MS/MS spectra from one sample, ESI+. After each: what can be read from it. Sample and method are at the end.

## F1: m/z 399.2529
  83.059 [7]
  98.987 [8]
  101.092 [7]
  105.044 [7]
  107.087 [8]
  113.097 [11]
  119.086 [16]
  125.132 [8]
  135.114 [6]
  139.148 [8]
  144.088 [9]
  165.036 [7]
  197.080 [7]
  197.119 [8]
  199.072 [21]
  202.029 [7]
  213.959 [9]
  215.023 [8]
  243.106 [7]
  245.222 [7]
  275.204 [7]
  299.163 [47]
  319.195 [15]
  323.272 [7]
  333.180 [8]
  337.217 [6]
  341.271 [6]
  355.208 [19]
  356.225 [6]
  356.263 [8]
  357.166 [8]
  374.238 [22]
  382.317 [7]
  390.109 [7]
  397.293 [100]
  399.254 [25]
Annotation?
Tentative composition C18H40O7P+. Eluted at 358 s.

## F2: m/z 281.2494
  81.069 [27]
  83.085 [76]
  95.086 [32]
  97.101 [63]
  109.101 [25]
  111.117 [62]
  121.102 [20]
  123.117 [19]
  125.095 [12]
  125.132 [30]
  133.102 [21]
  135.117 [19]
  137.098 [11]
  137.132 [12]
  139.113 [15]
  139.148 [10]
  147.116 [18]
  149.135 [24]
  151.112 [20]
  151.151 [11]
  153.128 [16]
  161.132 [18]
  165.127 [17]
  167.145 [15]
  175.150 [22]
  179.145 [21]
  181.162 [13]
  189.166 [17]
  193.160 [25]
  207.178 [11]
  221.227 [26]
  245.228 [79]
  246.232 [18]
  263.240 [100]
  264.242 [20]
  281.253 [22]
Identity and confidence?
Ion C18H33O2+, likely [M+H]+ of C18H32O2; structure open. Likely class: Fatty Acyls. (p = 0.84). Eluted at 358 s.
Annotated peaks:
81.069: C6H9+
83.085: C6H11+
95.086: C7H11+
97.101: C7H13+
109.101: C8H13+
111.117: C8H15+
121.102: C9H13+
123.117: C9H15+
125.095: C8H13O+
125.132: C9H17+
133.102: C10H13+
135.117: C10H15+
137.098: C9H13O+
137.132: C10H17+
139.113: C9H15O+
139.148: C10H19+
147.116: C11H15+
151.112: C10H15O+
153.128: C10H17O+
165.127: C11H17O+
179.145: C12H19O+
193.160: C13H21O+
221.227: C16H29+
245.228: C18H29+
263.240: C18H31O+

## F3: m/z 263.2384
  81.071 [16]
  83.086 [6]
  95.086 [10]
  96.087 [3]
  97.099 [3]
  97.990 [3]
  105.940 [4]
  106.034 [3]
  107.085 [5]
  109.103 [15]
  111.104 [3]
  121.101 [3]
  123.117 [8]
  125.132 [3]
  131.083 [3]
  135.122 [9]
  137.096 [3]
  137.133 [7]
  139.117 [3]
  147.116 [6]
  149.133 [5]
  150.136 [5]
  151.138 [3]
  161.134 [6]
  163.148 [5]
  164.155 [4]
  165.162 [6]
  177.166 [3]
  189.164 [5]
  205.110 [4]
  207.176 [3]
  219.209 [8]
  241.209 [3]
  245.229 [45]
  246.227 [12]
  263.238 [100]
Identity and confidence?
Ion C18H31O+, likely [M+H-H2O]+ of C18H32O2; structure open. Likely class: Fatty Acyls. (p = 0.78). Eluted at 358 s.
Annotated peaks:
81.071: C6H9+
83.086: C6H11+
95.086: C7H11+
107.085: C8H11+
109.103: C8H13+
121.101: C9H13+
123.117: C9H15+
125.132: C9H17+
137.096: C9H13O+
137.133: C10H17+
147.116: C11H15+
149.133: C11H17+
161.134: C12H17+
163.148: C12H19+
165.162: C12H21+
189.164: C14H21+
207.176: C14H23O+
219.209: C16H27+
245.229: C18H29+
263.238: C18H31O+ (precursor)

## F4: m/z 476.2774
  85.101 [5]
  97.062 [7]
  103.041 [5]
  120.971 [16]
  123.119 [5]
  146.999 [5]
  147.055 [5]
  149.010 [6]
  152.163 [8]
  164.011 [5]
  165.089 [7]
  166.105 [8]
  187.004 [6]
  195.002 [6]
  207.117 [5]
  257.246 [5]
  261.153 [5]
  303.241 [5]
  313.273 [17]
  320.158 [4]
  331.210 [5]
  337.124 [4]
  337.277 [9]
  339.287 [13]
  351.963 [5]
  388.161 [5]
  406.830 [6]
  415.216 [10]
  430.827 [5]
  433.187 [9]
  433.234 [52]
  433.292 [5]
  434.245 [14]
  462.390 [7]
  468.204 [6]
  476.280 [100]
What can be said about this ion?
A weak lead: LPE 16:0, C21H44NO7P, [M+Na]+. (p = 0.56). Eluted at 361 s.
Annotated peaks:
85.101: C6H13+
97.062: C4H10NaO+
165.089: C8H14NaO2+
207.117: C16H15+
257.246: C16H33O2+
313.273: C19H37O3+
320.158: C12H28NNaO5P+
339.287: C19H40NaO3+
433.234: C19H39NaO7P+
476.280: C21H44NNaO7P+ (precursor)

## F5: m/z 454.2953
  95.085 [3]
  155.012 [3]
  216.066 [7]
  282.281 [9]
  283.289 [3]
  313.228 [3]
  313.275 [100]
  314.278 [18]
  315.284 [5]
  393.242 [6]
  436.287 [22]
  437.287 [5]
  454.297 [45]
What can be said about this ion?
A weak lead: LPE 16:0, C21H44NO7P, [M+H]+. (p = 0.61). Eluted at 362 s.
Annotated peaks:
282.281: C18H36NO+
313.275: C19H37O3+
393.242: C19H38O6P+
436.287: C21H43NO6P+
454.297: C21H45NO7P+ (precursor)

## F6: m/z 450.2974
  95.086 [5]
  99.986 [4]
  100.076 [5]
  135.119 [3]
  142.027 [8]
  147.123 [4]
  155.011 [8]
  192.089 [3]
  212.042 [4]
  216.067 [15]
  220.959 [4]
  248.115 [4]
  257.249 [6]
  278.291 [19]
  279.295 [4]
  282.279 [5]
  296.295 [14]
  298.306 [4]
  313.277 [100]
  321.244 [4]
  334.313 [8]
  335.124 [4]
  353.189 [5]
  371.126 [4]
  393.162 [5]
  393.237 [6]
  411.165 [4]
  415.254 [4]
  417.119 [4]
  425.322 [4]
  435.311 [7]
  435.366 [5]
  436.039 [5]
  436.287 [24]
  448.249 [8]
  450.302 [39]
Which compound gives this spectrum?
A weak lead: LPE O-17:2, C22H44NO6P, [M+H]+. This scan alone may not settle the call. (p = 0.54). Eluted at 363 s.
Annotated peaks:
95.086: C7H11+
100.076: C5H10NO+
155.011: C3H8O5P+
257.249: C16H33O2+
282.279: C18H36NO+
296.295: C19H38NO+
313.277: C19H37O3+
321.244: C20H33O3+
393.237: C19H38O6P+
436.287: C21H43NO6P+
450.302: C22H45NO6P+ (precursor)

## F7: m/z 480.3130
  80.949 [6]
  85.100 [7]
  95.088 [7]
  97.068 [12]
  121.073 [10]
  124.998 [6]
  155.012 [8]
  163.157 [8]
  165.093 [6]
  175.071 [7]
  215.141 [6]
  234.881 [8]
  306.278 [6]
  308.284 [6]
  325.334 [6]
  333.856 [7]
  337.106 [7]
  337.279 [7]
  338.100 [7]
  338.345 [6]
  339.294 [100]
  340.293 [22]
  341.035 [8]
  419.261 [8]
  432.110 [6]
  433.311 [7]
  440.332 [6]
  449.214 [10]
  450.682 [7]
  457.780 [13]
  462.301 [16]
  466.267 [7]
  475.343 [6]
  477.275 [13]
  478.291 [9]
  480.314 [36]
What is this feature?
Tentative composition C23H47NO7P+. Some main peaks are unassigned, so the spectrum may be mixed. Eluted at 367 s.

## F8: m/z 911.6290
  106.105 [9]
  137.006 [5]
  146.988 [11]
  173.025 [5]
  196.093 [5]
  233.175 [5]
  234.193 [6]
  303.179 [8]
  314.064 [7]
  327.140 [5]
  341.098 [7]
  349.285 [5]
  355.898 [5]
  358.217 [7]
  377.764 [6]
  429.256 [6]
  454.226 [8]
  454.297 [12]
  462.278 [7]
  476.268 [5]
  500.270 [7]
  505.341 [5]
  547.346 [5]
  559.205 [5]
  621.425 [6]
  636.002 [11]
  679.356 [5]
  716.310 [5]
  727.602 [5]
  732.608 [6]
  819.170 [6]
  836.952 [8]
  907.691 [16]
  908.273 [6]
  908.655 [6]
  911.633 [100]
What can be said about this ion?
Tentative composition C45H92NaO16+. This ion alone may not settle the call. Eluted at 370 s.

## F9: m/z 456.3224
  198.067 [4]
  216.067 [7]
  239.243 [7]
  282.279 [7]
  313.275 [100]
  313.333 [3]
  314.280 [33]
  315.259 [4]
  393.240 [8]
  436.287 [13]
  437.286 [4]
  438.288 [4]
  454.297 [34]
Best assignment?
Tentative composition C21H46NO9+. This scan alone may not settle the call. (p = 0.70). Eluted at 370 s.
Annotated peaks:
282.279: C18H36NO+
313.275: C19H37O3+

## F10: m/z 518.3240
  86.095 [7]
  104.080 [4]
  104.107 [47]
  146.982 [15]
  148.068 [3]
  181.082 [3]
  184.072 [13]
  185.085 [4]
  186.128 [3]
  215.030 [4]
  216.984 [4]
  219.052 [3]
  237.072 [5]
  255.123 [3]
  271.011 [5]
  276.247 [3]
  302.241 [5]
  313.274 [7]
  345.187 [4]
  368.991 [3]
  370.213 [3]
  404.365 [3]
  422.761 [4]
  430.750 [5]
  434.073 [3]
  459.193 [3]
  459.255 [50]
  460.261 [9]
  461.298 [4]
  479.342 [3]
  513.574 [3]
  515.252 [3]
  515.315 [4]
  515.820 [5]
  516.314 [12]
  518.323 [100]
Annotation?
Tentative composition C24H50NNaO7P+. (p = 0.80). Eluted at 371 s.
Annotated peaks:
86.095: C5H12N+
104.107: C5H14NO+
146.982: C2H5NaO4P+
181.082: C8H14NaO3+
186.128: C13H16N+
313.274: C19H37O3+
370.213: C17H34NNaO4P+
518.323: C24H50NNaO7P+ (precursor)

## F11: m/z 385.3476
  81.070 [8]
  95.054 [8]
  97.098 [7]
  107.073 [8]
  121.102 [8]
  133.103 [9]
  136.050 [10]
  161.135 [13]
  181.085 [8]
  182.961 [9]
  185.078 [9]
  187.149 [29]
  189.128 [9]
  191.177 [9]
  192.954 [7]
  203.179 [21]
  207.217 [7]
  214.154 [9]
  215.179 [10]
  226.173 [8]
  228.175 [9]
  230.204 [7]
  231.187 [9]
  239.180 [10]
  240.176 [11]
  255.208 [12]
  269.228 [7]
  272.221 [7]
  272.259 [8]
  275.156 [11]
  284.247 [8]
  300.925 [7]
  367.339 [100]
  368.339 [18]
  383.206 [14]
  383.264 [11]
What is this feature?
Tentative composition C27H45O+. Likely class: Steroids and steroid derivatives. (p = 0.84). Eluted at 371 s.
Annotated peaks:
81.070: C6H9+
121.102: C9H13+
133.103: C10H13+
187.149: C14H19+
189.128: C13H17O+
203.179: C15H23+
215.179: C16H23+
255.208: C19H27+
269.228: C20H29+
367.339: C27H43+
Candidates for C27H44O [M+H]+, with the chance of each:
Vitamin D3, C=C1CCC(O)CC1=CC=C1CCCC2(C)C1CCC2C(C)CCCC(C)C: 9%
CC(=CCCC(C)C1CCC2C3=C(CCC21C)C1(C)CCCCC1CC3)CO: 5%
none of these: 86%

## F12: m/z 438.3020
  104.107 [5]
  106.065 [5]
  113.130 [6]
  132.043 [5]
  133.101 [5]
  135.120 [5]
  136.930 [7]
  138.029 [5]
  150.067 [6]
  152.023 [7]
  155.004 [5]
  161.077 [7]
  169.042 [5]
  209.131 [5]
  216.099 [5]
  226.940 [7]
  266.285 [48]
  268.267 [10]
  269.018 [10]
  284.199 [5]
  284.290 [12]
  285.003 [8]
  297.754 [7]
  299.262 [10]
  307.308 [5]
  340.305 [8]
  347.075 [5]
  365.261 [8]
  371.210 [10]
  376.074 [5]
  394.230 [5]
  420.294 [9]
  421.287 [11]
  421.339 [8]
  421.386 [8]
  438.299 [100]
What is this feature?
The ion is C21H45NO6P+. This scan alone may not settle the call. Eluted at 376 s.

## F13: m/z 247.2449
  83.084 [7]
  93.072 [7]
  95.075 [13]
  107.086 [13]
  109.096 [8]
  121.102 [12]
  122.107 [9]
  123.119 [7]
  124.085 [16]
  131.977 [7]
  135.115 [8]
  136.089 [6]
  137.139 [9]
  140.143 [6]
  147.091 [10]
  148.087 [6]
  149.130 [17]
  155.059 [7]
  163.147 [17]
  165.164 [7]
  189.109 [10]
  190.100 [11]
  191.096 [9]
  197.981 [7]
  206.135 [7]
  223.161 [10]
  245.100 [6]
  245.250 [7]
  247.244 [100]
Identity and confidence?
Tentative composition C18H31+. This scan alone may not settle the call. Eluted at 378 s.

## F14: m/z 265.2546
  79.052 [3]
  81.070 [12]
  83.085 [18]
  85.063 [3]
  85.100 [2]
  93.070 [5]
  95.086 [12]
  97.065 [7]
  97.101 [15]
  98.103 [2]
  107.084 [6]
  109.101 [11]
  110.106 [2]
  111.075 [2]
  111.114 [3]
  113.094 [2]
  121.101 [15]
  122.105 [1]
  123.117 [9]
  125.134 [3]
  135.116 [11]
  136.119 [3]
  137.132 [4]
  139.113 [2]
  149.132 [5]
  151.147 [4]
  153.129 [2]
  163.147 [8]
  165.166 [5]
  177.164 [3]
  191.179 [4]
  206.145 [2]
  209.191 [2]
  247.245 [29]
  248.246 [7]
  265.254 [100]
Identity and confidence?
The ion is C18H33O+. (p = 1.00). Eluted at 379 s.
Annotated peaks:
81.070: C6H9+
83.085: C6H11+
85.063: C5H9O+
85.100: C6H13+
93.070: C7H9+
95.086: C7H11+
97.065: C6H9O+
97.101: C7H13+
107.084: C8H11+
109.101: C8H13+
121.101: C9H13+
123.117: C9H15+
125.134: C9H17+
135.116: C10H15+
137.132: C10H17+
139.113: C9H15O+
149.132: C11H17+
151.147: C11H19+
163.147: C12H19+
177.164: C13H21+
191.179: C14H23+
209.191: C14H25O+
247.245: C18H31+
265.254: C18H33O+ (precursor)

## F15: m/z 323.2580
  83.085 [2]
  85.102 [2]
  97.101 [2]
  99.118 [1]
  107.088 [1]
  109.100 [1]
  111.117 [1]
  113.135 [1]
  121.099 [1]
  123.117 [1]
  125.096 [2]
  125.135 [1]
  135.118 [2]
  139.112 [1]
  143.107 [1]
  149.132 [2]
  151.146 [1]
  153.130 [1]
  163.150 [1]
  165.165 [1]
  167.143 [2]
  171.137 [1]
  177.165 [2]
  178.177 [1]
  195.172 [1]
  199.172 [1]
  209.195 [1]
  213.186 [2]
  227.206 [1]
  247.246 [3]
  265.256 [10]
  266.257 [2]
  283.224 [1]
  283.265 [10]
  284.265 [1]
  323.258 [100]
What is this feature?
Tentative composition C18H36NaO3+. (p = 0.85). Eluted at 379 s.
Annotated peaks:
83.085: C6H11+
85.102: C6H13+
97.101: C7H13+
99.118: C7H15+
111.117: C8H15+
123.117: C9H15+
125.096: C8H13O+
135.118: C10H15+
139.112: C9H15O+
143.107: C8H15O2+
163.150: C12H19+
165.165: C12H21+
171.137: C10H19O2+
177.165: C13H21+
195.172: C11H24NaO+
213.186: C13H25O2+
283.265: C18H35O2+
323.258: C18H36NaO3+ (precursor)

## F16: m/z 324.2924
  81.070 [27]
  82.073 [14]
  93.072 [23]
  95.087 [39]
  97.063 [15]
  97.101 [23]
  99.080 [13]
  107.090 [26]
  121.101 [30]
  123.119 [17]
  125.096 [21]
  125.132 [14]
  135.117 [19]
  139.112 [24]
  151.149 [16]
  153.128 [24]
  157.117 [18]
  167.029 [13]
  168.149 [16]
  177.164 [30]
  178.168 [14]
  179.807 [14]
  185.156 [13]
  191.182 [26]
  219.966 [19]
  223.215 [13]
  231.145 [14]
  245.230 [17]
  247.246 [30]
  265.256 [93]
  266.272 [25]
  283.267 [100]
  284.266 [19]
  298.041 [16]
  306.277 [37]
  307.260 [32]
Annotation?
Tentative composition C20H38NO2+. Eluted at 381 s.

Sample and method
Species: Homo sapiens
Mass spectrometer: impact
Extract: ethanol-water (9:1)
Material: feces
Time: day 6
Method: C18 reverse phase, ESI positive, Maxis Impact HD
Clinical group: healthy
Dataset: Malawi Legume Study
MassIVE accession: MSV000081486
